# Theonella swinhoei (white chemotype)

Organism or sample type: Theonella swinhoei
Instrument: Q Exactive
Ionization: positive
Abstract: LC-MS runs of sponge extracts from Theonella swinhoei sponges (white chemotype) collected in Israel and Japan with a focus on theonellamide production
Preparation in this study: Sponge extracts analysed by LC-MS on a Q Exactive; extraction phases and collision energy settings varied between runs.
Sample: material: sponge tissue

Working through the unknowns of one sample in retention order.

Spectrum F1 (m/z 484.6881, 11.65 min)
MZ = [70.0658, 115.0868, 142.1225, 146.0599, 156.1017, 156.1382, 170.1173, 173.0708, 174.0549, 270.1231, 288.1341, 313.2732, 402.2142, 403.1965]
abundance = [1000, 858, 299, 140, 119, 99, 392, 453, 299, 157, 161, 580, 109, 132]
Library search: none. Formula: undetermined. Low-mass fragments fit 115.0868 C5H11N2O+, 70.0658 C4H8N+. Often a marker: 70.0658 (proline immonium); isomers are possible.

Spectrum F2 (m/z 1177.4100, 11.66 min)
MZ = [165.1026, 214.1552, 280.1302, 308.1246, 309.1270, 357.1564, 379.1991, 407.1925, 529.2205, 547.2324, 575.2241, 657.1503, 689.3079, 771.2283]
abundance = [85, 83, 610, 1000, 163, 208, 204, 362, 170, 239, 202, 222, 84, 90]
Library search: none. Formula: undetermined. Low-mass fragments fit 165.1026 C9H13N2O+.

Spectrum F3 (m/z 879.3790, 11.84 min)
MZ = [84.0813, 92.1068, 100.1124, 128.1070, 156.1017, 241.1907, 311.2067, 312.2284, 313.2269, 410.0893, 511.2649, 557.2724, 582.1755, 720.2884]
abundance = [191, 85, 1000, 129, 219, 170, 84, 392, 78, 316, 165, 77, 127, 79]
Tentative composition C40H62BrN8O9+. What was isolated is the M+2 isotope of that ion. Estimated probability 0.68.

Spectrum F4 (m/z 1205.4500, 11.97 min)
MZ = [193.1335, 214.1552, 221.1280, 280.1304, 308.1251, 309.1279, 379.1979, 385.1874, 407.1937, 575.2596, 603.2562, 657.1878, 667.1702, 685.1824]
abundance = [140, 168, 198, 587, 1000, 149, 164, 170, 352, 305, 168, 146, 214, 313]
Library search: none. Formula: undetermined.

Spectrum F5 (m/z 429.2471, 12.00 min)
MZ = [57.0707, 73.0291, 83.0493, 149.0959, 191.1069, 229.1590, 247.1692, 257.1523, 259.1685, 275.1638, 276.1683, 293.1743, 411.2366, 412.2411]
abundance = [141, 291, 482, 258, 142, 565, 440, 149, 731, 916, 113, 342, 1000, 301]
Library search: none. Formula: undetermined. Low-mass fragments fit 83.0493 C5H7O+, 73.0291 C3H5O2+.

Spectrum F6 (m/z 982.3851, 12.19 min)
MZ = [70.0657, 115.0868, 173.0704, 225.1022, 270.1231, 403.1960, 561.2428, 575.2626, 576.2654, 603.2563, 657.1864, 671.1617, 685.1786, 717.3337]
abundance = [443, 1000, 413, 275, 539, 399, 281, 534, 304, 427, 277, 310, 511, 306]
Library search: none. Formula: undetermined. Low-mass fragments fit 115.0868 C5H11N2O+, 70.0657 C4H8N+. Often a marker: 70.0657 (proline immonium); isomers are possible.

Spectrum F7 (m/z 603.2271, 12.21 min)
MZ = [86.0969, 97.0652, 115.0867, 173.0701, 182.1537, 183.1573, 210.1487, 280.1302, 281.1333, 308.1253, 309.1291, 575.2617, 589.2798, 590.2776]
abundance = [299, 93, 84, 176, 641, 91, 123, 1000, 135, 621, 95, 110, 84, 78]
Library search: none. Formula: undetermined. Low-mass fragments fit 115.0867 C5H11N2O+, 97.0652 C6H9O+, 86.0969 C5H12N+.

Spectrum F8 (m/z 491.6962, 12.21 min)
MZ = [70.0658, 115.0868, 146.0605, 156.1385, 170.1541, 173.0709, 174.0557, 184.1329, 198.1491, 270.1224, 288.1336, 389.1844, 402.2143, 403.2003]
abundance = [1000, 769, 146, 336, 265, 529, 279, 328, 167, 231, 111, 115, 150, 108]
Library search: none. Formula: undetermined. Low-mass fragments fit 170.1541 C10H20NO+, 156.1385 C9H18NO+, 115.0868 C5H11N2O+, 70.0658 C4H8N+. Often a marker: 70.0658 (proline immonium); isomers are possible.
